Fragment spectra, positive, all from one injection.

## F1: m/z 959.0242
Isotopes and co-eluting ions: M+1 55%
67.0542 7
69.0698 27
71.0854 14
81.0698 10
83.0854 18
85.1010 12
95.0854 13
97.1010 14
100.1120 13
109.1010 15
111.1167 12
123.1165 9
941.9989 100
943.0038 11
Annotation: Precursor loses NH3 to 941.9989. Low-mass fragments fit 111.1167 C8H15+, 109.1010 C8H13+, 100.1120 C6H14N+, 97.1010 C7H13+, 95.0854 C7H11+, 85.1010 C6H13+, 83.0854 C6H11+, 81.0698 C6H9+, 71.0854 C5H11+, 69.0698 C5H9+, 67.0542 C5H7+. No confident formula. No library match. Elutes at 608 s. Collision energy 32.

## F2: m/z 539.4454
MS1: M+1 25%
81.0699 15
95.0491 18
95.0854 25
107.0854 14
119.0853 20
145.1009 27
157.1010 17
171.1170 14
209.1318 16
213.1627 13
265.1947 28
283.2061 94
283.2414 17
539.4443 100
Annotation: Best ion formula, uncertain: C36H59O3+. Elutes at 598 s. Collision energy 32.
Annotated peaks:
81.0699 C6H9+
95.0491 C6H7O+
95.0854 C7H11+
107.0854 C8H11+
119.0853 C9H11+
145.1009 C11H13+
157.1010 C12H13+
171.1170 C13H15+
209.1318 C16H17+
213.1627 C16H21+
265.1947 C20H25+
283.2061 C20H27O+
283.2414 C21H31+
539.4443 precursor

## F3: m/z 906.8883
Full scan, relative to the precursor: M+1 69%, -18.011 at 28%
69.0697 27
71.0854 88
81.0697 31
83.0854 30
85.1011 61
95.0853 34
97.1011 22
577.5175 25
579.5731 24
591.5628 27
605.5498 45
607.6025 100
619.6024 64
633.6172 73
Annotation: Low-mass fragments fit 97.1011 C7H13+, 95.0853 C7H11+, 85.1011 C6H13+, 83.0854 C6H11+, 81.0697 C6H9+, 71.0854 C5H11+, 69.0697 C5H9+. No confident formula. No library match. Elutes at 639 s. Collision energy 32.

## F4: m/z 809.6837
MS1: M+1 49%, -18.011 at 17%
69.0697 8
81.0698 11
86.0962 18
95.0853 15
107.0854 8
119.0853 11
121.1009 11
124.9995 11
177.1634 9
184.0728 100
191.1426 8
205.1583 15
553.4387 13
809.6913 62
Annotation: Low-mass fragments fit 119.0853 C9H11+, 107.0854 C8H11+, 95.0853 C7H11+, 86.0962 C5H12N+, 81.0698 C6H9+, 69.0697 C5H9+. No confident formula. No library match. Elutes at 620 s. Collision energy 32.

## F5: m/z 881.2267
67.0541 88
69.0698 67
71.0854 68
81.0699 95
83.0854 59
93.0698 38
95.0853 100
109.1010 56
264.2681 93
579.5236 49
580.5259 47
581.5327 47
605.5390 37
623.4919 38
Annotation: Low-mass fragments fit 109.1010 C8H13+, 95.0853 C7H11+, 93.0698 C7H9+, 83.0854 C6H11+, 81.0699 C6H9+, 71.0854 C5H11+, 69.0698 C5H9+, 67.0541 C5H7+. No confident formula. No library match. Elutes at 606 s. Collision energy 32.

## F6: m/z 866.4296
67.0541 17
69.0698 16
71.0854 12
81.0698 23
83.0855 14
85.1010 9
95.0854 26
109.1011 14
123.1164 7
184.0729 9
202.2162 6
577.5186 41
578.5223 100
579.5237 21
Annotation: Low-mass fragments fit 109.1011 C8H13+, 95.0854 C7H11+, 85.1010 C6H13+, 83.0855 C6H11+, 81.0698 C6H9+, 71.0854 C5H11+, 69.0698 C5H9+, 67.0541 C5H7+. No confident formula. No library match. Elutes at 597 s. Collision energy 32.

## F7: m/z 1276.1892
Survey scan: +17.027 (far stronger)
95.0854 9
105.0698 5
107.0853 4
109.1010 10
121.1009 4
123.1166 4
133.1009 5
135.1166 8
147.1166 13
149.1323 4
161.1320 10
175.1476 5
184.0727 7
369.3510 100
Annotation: Low-mass fragments fit 161.1320 C12H17+, 147.1166 C11H15+, 135.1166 C10H15+, 109.1010 C8H13+, 95.0854 C7H11+. No confident formula. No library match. Elutes at 626 s. Collision energy 32.

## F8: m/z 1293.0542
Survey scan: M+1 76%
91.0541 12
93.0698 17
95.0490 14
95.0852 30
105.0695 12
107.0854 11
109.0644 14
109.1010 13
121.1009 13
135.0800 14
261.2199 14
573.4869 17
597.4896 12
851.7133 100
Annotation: Low-mass fragments fit 109.1010 C8H13+, 107.0854 C8H11+, 105.0695 C8H9+, 95.0852 C7H11+, 93.0698 C7H9+, 91.0541 C7H7+. No confident formula. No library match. Elutes at 595 s. Collision energy 32.

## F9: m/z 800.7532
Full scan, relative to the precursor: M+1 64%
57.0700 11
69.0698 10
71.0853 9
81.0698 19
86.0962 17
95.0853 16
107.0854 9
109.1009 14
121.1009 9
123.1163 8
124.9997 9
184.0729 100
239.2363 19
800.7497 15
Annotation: Low-mass fragments fit 109.1009 C8H13+, 107.0854 C8H11+, 95.0853 C7H11+, 86.0962 C5H12N+, 81.0698 C6H9+, 71.0853 C5H11+, 69.0698 C5H9+, 57.0700 C4H9+. No confident formula. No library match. Elutes at 601 s. Collision energy 32.

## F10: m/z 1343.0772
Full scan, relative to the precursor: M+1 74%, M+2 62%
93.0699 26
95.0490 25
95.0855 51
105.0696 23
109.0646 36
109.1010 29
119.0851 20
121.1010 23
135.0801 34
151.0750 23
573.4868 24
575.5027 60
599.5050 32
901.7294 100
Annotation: Low-mass fragments fit 119.0851 C9H11+, 109.1010 C8H13+, 105.0696 C8H9+, 95.0855 C7H11+, 93.0699 C7H9+. No confident formula. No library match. Elutes at 594 s. Collision energy 32.

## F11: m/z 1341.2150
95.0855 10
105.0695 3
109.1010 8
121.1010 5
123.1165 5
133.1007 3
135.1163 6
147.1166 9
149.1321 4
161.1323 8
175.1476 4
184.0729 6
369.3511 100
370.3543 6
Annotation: Low-mass fragments fit 161.1323 C12H17+, 147.1166 C11H15+, 135.1163 C10H15+, 109.1010 C8H13+, 95.0855 C7H11+. No confident formula. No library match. Elutes at 616 s. Collision energy 32.

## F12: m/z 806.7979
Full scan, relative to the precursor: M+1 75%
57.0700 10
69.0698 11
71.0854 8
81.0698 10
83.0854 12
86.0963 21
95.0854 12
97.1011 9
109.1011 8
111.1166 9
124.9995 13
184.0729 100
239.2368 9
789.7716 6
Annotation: Low-mass fragments fit 111.1166 C8H15+, 109.1011 C8H13+, 97.1011 C7H13+, 95.0854 C7H11+, 86.0963 C5H12N+, 83.0854 C6H11+, 81.0698 C6H9+, 71.0854 C5H11+, 69.0698 C5H9+, 57.0700 C4H9+. No confident formula. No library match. Elutes at 615 s. Collision energy 32.

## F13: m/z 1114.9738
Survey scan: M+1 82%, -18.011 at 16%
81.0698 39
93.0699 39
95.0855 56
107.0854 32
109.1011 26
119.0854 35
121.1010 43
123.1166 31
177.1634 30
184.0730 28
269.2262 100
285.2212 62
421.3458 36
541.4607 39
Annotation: Likely formula C73H124O6 ([M+NH4]+, ion C73H128NO6+). Elutes at 628 s. Collision energy 32.
Annotated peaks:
81.0698 C6H9+
93.0699 C7H9+
95.0855 C7H11+
107.0854 C8H11+
109.1011 C8H13+
119.0854 C9H11+
177.1634 C13H21+
184.0730 C9H12O4+•
269.2262 C20H29+
285.2212 C20H29O+
421.3458 C30H45O+

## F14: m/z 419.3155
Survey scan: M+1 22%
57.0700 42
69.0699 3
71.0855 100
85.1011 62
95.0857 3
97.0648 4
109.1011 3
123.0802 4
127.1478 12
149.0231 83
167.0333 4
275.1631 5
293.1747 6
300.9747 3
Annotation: Likely formula C26H42O4 ([M+H]+, ion C26H43O4+). Class: Benzene and substituted derivatives. Elutes at 626 s. Collision energy 32.
Structure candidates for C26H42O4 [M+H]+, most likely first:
30% Diisononyl phthalate, CC(C)CCCCCCOC(=O)c1ccccc1C(=O)OCCCCCCC(C)C
5% Bis(3,5,5-trimethylhexyl) phthalate, CC(CCOC(=O)c1ccccc1C(=O)OCCC(C)CC(C)(C)C)CC(C)(C)C
3% bis(2,4-dimethylheptyl) benzene-1,2-dicarboxylate, CCCC(C)CC(C)COC(=O)c1ccccc1C(=O)OCC(C)CC(C)CCC
62% none of these
Annotated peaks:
57.0700 C4H9+
71.0855 C5H11+
85.1011 C6H13+
127.1478 C9H19+
149.0231 C8H5O3+
167.0333 C8H7O4+
275.1631 C17H23O3+
293.1747 C17H25O4+

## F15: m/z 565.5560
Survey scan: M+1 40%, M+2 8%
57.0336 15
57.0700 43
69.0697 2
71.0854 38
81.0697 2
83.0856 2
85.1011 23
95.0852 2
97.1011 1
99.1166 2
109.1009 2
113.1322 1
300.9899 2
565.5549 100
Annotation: Candidate ion formulas, none certain: C37H73O3+ (score 0.85, explains 97%). If right, neutral C37H72O3, [M+H]+. Under C37H73O3+: main product ions: 99.1166 C7H15+, 95.0852 C7H11+, 85.1011 C6H13+, 83.0856 C6H11+, 81.0697 C6H9+, 71.0854 C5H11+, 69.0697 C5H9+, 57.0700 C4H9+, 57.0336 C3H5O+. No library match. Elutes at 630 s. Collision energy 32.

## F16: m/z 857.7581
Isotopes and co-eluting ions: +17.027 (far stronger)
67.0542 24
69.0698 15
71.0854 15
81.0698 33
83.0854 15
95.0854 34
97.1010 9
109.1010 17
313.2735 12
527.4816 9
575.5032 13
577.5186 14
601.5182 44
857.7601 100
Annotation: Likely formula C55H100O6 ([M+H]+, ion C55H101O6+). Elutes at 605 s. Collision energy 32.
Annotated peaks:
67.0542 C5H7+
69.0698 C5H9+
71.0854 C5H11+
81.0698 C6H9+
83.0854 C6H11+
95.0854 C7H11+
97.1010 C7H13+
109.1010 C8H13+
313.2735 C19H37O3+
527.4816 C36H63O2+
575.5032 C37H67O4+
577.5186 C37H69O4+
601.5182 C39H69O4+
857.7601 precursor

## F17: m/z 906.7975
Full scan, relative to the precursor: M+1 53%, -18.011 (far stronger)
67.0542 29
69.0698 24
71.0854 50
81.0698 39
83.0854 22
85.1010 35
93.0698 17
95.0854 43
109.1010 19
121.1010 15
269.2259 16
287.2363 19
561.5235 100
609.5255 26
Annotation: Best ion formula, uncertain: C59H104NO5+. This ion alone may not settle the call. Elutes at 602 s. Collision energy 32.
Annotated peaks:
67.0542 C5H7+
69.0698 C5H9+
71.0854 C5H11+
81.0698 C6H9+
83.0854 C6H11+
85.1010 C6H13+
93.0698 C7H9+
95.0854 C7H11+
109.1010 C8H13+
269.2259 C20H29+
287.2363 C20H31O+
561.5235 C37H69O3+
609.5255 C41H69O3+

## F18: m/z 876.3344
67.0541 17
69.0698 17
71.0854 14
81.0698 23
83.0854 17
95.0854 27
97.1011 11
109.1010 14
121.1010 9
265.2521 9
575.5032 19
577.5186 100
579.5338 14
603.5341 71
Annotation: Low-mass fragments fit 109.1010 C8H13+, 97.1011 C7H13+, 95.0854 C7H11+, 83.0854 C6H11+, 81.0698 C6H9+, 71.0854 C5H11+, 69.0698 C5H9+, 67.0541 C5H7+. No confident formula. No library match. The spectrum may be mixed. Elutes at 612 s. Collision energy 32.

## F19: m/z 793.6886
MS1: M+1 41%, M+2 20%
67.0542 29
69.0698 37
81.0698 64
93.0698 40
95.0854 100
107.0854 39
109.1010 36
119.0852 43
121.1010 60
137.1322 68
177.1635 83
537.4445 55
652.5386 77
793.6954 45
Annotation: Low-mass fragments fit 137.1322 C10H17+, 119.0852 C9H11+, 109.1010 C8H13+, 107.0854 C8H11+, 95.0854 C7H11+, 93.0698 C7H9+, 81.0698 C6H9+, 69.0698 C5H9+, 67.0542 C5H7+. No confident formula. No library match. Elutes at 609 s. Collision energy 32.

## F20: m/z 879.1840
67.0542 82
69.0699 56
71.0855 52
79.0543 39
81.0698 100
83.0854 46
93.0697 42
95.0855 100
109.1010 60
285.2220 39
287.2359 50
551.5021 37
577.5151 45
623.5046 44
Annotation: Low-mass fragments fit 109.1010 C8H13+, 95.0855 C7H11+, 93.0697 C7H9+, 83.0854 C6H11+, 81.0698 C6H9+, 79.0543 C6H7+, 71.0855 C5H11+, 69.0699 C5H9+, 67.0542 C5H7+. No confident formula. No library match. Elutes at 597 s. Collision energy 32.

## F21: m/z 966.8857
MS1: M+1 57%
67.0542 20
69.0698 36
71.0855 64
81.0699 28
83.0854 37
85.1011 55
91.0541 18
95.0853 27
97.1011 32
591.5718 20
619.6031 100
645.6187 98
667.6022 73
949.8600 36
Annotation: Best ion formula, uncertain: C63H116NO5+. This ion alone may not settle the call. Elutes at 624 s. Collision energy 32.
Annotated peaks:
67.0542 C5H7+
69.0698 C5H9+
71.0855 C5H11+
81.0699 C6H9+
83.0854 C6H11+
85.1011 C6H13+
91.0541 C7H7+
95.0853 C7H11+
97.1011 C7H13+
591.5718 C39H75O3+
619.6031 C41H79O3+
645.6187 C43H81O3+
667.6022 C45H79O3+
949.8600 C63H113O5+ loss of NH3

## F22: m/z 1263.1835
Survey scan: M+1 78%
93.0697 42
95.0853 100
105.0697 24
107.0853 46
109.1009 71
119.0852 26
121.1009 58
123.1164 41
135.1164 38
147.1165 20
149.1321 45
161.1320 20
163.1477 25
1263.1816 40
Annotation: Low-mass fragments fit 163.1477 C12H19+, 161.1320 C12H17+, 149.1321 C11H17+, 147.1165 C11H15+, 135.1164 C10H15+, 119.0852 C9H11+, 109.1009 C8H13+, 107.0853 C8H11+, 105.0697 C8H9+, 95.0853 C7H11+, 93.0697 C7H9+. No confident formula. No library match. Elutes at 638 s. Collision energy 32.

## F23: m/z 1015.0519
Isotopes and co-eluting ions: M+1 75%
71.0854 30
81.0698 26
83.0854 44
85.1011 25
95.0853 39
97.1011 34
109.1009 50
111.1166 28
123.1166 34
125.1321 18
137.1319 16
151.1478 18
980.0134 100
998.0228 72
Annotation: Best ion formula, uncertain: C68H136NO3+. Elutes at 601 s. Collision energy 32.
Annotated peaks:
71.0854 C5H11+
81.0698 C6H9+
83.0854 C6H11+
85.1011 C6H13+
95.0853 C7H11+
97.1011 C7H13+
109.1009 C8H13+
111.1166 C8H15+
125.1321 C9H17+
137.1319 C10H17+
151.1478 C11H19+
980.0134 C68H131O2+ loss of H2O + NH3
998.0228 C68H133O3+ loss of NH3

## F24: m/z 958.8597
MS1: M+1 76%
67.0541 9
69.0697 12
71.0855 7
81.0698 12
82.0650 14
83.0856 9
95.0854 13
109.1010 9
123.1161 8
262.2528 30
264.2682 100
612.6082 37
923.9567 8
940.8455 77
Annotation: Precursor loses H2O to 940.8455. Low-mass fragments fit 109.1010 C8H13+, 95.0854 C7H11+, 83.0856 C6H11+, 82.0650 C5H8N+, 81.0698 C6H9+, 71.0855 C5H11+, 69.0697 C5H9+, 67.0541 C5H7+. No confident formula. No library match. Elutes at 596 s. Collision energy 32.

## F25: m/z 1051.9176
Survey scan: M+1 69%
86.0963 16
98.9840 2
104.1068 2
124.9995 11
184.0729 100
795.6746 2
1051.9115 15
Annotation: Likely formula C63H120NO7P ([M+NH4]+, ion C63H124N2O7P+). Elutes at 597 s. Collision energy 32.
Structure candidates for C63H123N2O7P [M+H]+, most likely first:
6% CCCCCCCCC=CCCCCCCCCCCCCCC(=O)OC(C=CCCCCCCCCCCCCC)C(COP(=O)([O-])OCC[N+](C)(C)C)NC(=O)CCCCCCCCCCCCCCC
4% CCCCCCCCC=CCCCCCCCCCCCC(=O)OC(C=CCCCCCCCCCCCCC)C(COP(=O)([O-])OCC[N+](C)(C)C)NC(=O)CCCCCCCCCCCCCCCCC
90% none of these
Annotated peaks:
86.0963 C5H12N+
124.9995 C2H6O4P+
184.0729 C5H15NO4P+
1051.9115 precursor

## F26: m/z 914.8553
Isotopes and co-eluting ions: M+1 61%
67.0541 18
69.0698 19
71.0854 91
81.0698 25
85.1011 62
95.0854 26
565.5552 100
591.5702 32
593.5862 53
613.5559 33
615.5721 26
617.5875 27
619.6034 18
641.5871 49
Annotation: Best ion formula, uncertain: C59H112NO5+. Elutes at 625 s. Collision energy 32.
Annotated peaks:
67.0541 C5H7+
69.0698 C5H9+
71.0854 C5H11+
81.0698 C6H9+
85.1011 C6H13+
95.0854 C7H11+
565.5552 C37H73O3+
591.5702 C39H75O3+
593.5862 C39H77O3+
613.5559 C41H73O3+
615.5721 C41H75O3+
617.5875 C41H77O3+
619.6034 C41H79O3+
641.5871 C43H77O3+

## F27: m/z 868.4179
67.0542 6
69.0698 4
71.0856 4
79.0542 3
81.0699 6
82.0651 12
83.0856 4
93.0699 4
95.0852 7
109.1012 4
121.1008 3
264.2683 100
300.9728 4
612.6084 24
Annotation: Low-mass fragments fit 95.0852 C7H11+, 82.0651 C5H8N+, 81.0699 C6H9+, 67.0542 C5H7+. No confident formula. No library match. Elutes at 606 s. Collision energy 32.

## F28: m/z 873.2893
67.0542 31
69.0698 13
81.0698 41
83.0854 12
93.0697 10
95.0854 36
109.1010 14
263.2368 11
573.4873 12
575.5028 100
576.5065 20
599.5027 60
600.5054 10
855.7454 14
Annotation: Low-mass fragments fit 109.1010 C8H13+, 95.0854 C7H11+, 93.0697 C7H9+, 83.0854 C6H11+, 81.0698 C6H9+, 69.0698 C5H9+, 67.0542 C5H7+. No confident formula. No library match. Elutes at 597 s. Collision energy 32.

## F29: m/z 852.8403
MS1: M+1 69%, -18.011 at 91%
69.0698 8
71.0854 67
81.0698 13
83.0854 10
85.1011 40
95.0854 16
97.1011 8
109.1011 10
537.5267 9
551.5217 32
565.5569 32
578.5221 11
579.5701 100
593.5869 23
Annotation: Low-mass fragments fit 109.1011 C8H13+, 97.1011 C7H13+, 95.0854 C7H11+, 85.1011 C6H13+, 83.0854 C6H11+, 81.0698 C6H9+, 71.0854 C5H11+, 69.0698 C5H9+. No confident formula. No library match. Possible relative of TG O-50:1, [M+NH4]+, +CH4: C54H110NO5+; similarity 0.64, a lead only. Elutes at 633 s. Collision energy 32.

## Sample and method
Organism or sample type: Mus musculus
Mass spectrometer: Thermo Q Exactive HF hybrid Orbitrap
Medium: standard chow diet
Material: liver
Study: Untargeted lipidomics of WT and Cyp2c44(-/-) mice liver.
